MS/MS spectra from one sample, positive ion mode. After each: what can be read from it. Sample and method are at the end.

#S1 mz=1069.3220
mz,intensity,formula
85.998,40,
120.964,45,
361.137,55,
390.111,342,
401.125,63,C22H17N4O4+
413.129,476,C28H17N2O2+
429.126,205,C33H17O+
441.122,371,C29H17N2O3+
479.174,114,C33H23N2O2+
507.170,424,C34H23N2O3+
535.165,999,
Call: C70H45N4O8+; most likely C35H22N2O4 as [2M+H]+. No structure assigned. This ion alone may not settle the call. Eluted at 4.4 min.

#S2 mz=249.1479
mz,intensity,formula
79.054,100,C6H7+
81.070,180,C6H9+
83.086,34,
91.054,69,C7H7+
93.070,128,C7H9+
95.086,103,C7H11+
105.070,63,C8H9+
107.086,246,C8H11+
109.065,70,C7H9O+
109.102,32,
111.044,84,C6H7O2+
119.086,105,C9H11+
121.101,95,C9H13+
125.060,51,C7H9O2+
131.085,31,
133.102,74,C10H13+
135.116,79,C10H15+
137.060,999,C8H9O2+
147.081,40,C10H11O+
147.117,91,C11H15+
149.096,65,C10H13O+
151.075,58,C9H11O2+ (C6H10O lost)
161.096,87,C11H13O+ (C4H8O2 lost)
185.132,88,C14H17+ (CH2O2 + H2O lost)
189.163,69,
203.143,89,C14H19O+ (CH2O2 lost)
231.174,57,
249.146,241,C15H21O3+ precursor
Call: C15H21O3+; most likely C15H20O3 as [M+H]+. No structure assigned. Eluted at 3.6 min.

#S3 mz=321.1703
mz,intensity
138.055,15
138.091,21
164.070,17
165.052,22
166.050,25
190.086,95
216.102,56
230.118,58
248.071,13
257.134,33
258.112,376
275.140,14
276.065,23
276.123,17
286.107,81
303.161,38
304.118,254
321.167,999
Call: Reads as metal adduct ion. Eluted at 3.1 min.

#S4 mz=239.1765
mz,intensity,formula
193.170,62,C12H21N2+ (CH2O2 lost)
221.165,772,C13H21N2O+ (H2O lost)
239.175,999,C13H23N2O2+ precursor
Call: C13H23N2O2+; most likely C13H22N2O2 as [M+H]+. No structure assigned. Eluted at 2.7 min.
Candidates for C13H22N2O2 [M+H]+, with the chance of each: 0.28 10-(1H-imidazol-5-yl)decanoic acid, O=C(O)CCCCCCCCCc1cnc[nH]1; 0.08 9-(1-methylimidazol-2-yl)nonanoic acid, Cn1ccnc1CCCCCCCCC(=O)O; 0.64 something else

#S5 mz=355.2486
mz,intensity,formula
76.918,57,
81.070,136,C6H9+
93.070,107,C7H9+
95.086,174,C7H11+
109.101,56,C8H13+
125.060,82,C7H9O2+
133.101,63,C10H13+
137.060,783,C8H9O2+
147.116,93,C11H15+
161.134,76,
175.111,60,C12H15O+
183.873,56,
259.206,139,C18H27O+ (C2H8O4 lost)
277.218,130,
305.211,999,C19H29O3+ (CH6O2 lost)
318.067,66,
323.222,182,C19H31O4+ (CH4O lost)
Call: Ion formula probably C20H35O5+. A better scan would help confirm this. Eluted at 5.2 min.

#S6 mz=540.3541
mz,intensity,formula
81.070,36,
95.085,54,C7H11+
109.101,39,
136.062,972,C5H6N5+
349.369,30,
408.312,999,C25H38N5+
540.354,939,C30H46N5O4+ precursor
Call: Tentatively N6-Tuberculosinyladenosine, CC(=CCNc1ncnc2c1ncn2C1OC(CO)C(O)C1O)CCC1(C)C(C)CC=C2C1CCCC2(C)C or a related isomer (C30H45N5O4, [M+H]+). Eluted at 5.6 min.
Candidates, with the chance of each: 0.17 N6-Tuberculosinyladenosine, CC(=CCNc1ncnc2c1ncn2C1OC(CO)C(O)C1O)CCC1(C)C(C)CC=C2C1CCCC2(C)C as [M+H]+; 0.03 CC(=CCNc1ncnc2c1ncn2C1OC(CO)C(O)C1O)CCC1(C)C(C)CCC2(C)C(C)=CCCC21 as [M+H]+ (in silico); 0.03 1-tuberculosinyladenosine, CC(=CC[n+]1cnc2c(ncn2C2OC(CO)C(O)C2O)c1N)CCC1(C)C(C)CC=C2C1CCCC2(C)C as [M]+; 0.77 something else

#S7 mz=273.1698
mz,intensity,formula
79.054,251,C6H7+
81.070,216,C6H9+
83.049,212,C5H7O+
91.054,460,C7H7+
93.070,281,C7H9+
95.086,474,C7H11+
97.065,137,C6H9O+
105.070,222,C8H9+
107.085,487,C8H11+
109.101,145,C8H13+
111.044,574,C6H7O2+
113.096,162,C7H13O+
113.964,124,
117.070,172,C9H9+
119.085,231,C9H11+
121.101,358,C9H13+
123.080,319,C8H11O+
125.096,201,C8H13O+
127.075,138,C7H11O2+
129.054,896,C6H9O3+
131.086,217,C10H11+
133.101,129,C10H13+
135.117,197,C10H15+
137.096,149,C9H13O+
149.096,205,C10H13O+
149.132,247,C11H17+
159.117,329,C12H15+
163.112,164,C11H15O+
165.000,999,
173.132,115,C13H17+
177.127,270,C12H17O+ (C2H8O4 lost)
195.138,629,C12H19O2+ (C2H6O3 lost)
201.127,165,C14H17O+ (H8O4 lost)
219.138,252,C14H19O2+ (3 H2O lost)
237.148,192,C14H21O3+ (2 H2O lost)
250.015,133,
Call: Ion formula probably C14H25O5+. Eluted at 2.8 min.

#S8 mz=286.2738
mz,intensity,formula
81.070,45,C6H9+
83.086,47,C6H11+
93.070,32,
95.086,41,C7H11+
97.101,42,C7H13+
109.101,34,
121.101,37,
238.253,145,C16H32N+ (CH4O2 lost)
250.253,104,C17H32N+ (2 H2O lost)
268.263,999,C17H34NO+ (H2O lost)
269.267,55,
Call: C17H36NO2+; most likely C17H35NO2 as [M+H]+. No structure assigned. Likely class: Organooxygen compounds. Eluted at 4.4 min.

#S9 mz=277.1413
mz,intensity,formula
79.054,19,C6H7+
81.070,29,C6H9+
91.054,27,C7H7+
93.070,30,C7H9+
95.085,32,C7H11+
105.070,15,C8H9+
107.086,24,C8H11+
121.101,33,C9H13+
131.085,33,C10H11+
133.101,25,C10H13+
133.886,16,
142.938,16,
163.148,26,C12H19+
173.824,17,
189.085,16,
231.061,113,
254.077,72,
259.131,323,C14H20NaO3+ (H2O lost)
277.141,999,C14H22NaO4+ precursor
Call: C14H22NaO4+; most likely C14H22O4 as [M+Na]+. No structure assigned. Eluted at 3.2 min.

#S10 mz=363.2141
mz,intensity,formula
90.977,103,
124.156,42,
126.018,41,
139.944,44,
158.964,45,
185.133,36,
245.949,41,
290.080,52,
331.188,999,C18H28NaO4+ (CH4O lost)
363.213,969,C19H32NaO5+ precursor
Call: Ion formula probably C19H32NaO5+. Eluted at 3.7 min.

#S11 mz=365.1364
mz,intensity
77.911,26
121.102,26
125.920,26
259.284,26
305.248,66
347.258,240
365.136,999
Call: Ion formula probably C20H22NaO5+. This ion alone may not settle the call. Eluted at 5.2 min.

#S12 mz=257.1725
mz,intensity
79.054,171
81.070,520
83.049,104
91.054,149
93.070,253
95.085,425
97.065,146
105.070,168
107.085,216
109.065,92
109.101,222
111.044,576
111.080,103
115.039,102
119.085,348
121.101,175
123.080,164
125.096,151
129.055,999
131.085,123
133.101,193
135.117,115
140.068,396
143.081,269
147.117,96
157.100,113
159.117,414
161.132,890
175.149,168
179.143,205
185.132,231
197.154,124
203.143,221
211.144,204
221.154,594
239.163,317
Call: Losses from the precursor: H2O to 239.163. Fragments with one fitting formula: 135.117 C10H15+. No confident formula. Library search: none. Eluted at 3.4 min.

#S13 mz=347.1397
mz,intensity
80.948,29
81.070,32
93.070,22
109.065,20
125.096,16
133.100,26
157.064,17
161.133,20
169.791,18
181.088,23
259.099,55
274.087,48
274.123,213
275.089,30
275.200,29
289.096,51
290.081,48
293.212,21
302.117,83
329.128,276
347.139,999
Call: Losses from the precursor: H2O to 329.128, CH3NO to 302.117. Tentative formulas, best first: C18H20FN2O4+ (75% of fragment height); C21H19N2O3+ (81% of fragment height). The first would be C18H19FN2O4 as [M+H]+. Assuming C18H20FN2O4+: fragment formulas: 329.128 C18H18FN2O3+, 302.117 C17H17FNO3+, 290.081 C15H13FNO4+, 274.123 C16H17FNO2+, 274.087 C15H13FNO3+, 157.064 C11H9O+, 133.100 C10H13+, 125.096 C8H13O+, 109.065 C7H9O+, 93.070 C7H9+, 81.070 C6H9+. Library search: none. Eluted at 3.1 min.

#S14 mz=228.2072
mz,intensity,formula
83.086,353,C6H11+
108.089,30,
126.091,999,C7H12NO+
128.950,37,
156.138,315,C9H18NO+ (C3H8N2 lost)
163.940,69,
170.090,50,
181.952,41,
183.149,324,C10H19N2O+ (C2H7N lost)
186.957,31,
196.105,39,
196.133,53,
Call: Ion formula probably C12H26N3O+. A better scan would help confirm this. Eluted at 3.0 min.

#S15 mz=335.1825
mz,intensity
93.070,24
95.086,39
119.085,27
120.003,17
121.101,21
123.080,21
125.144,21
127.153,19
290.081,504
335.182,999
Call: Ion formula probably C17H28NaO5+. This ion alone may not settle the call. Eluted at 4.1 min.

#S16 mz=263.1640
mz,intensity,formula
79.054,283,C6H7+
81.070,384,C6H9+
83.086,200,C6H11+
85.028,151,C4H5O2+
91.054,453,C7H7+
93.070,330,C7H9+
95.085,174,C7H11+
97.065,321,C6H9O+
105.070,356,C8H9+
107.086,273,C8H11+
109.065,224,C7H9O+
117.070,270,C9H9+
119.085,458,C9H11+
121.065,300,C8H9O+
123.080,160,C8H11O+
129.070,294,C10H9+
131.085,575,C10H11+
133.065,198,C9H9O+
135.081,523,C9H11O+
143.085,386,C11H11+
145.101,256,C11H13+
147.080,270,C10H11O+
149.096,429,C10H13O+
157.101,274,C12H13+
161.096,392,C11H13O+
161.132,161,C12H17+
183.117,195,C14H15+ (C2H8O3 lost)
185.096,252,C13H13O+ (C3H10O2 lost)
185.132,474,C14H17+ (C2H6O3 lost)
195.039,597,
199.148,403,C15H19+ (CH2O2 + H2O lost)
203.143,200,C14H19O+ (C2H4O2 lost)
217.159,321,C15H21O+ (CH2O2 lost)
227.143,430,C16H19O+ (2 H2O lost)
245.154,999,C16H21O2+ (H2O lost)
263.164,848,C16H23O3+ precursor
Call: Tentatively CC1CCCC=CC2CC(O)CC2C(O)C=CC(=O)O1 (C16H24O4, [M+H-H2O]+). Eluted at 3.3 min.
Candidates for C16H24O4 [M+H-H2O]+, with the chance of each: 0.66 CC1CCCC=CC2CC(O)CC2C(O)C=CC(=O)O1; 0.10 CCC(O)C=CC1CCC(=O)C1CC=CCCC(=O)O; 0.24 something else

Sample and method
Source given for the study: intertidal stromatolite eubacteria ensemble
MS platform: Q Exactive
Preparation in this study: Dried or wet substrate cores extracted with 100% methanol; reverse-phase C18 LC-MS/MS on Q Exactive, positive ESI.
Core depth: top
Method: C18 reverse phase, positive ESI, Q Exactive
Time: day 2
Setting: Lower of pool
Material: stromatolite substrate core
Extract: methanol (100%)
Title: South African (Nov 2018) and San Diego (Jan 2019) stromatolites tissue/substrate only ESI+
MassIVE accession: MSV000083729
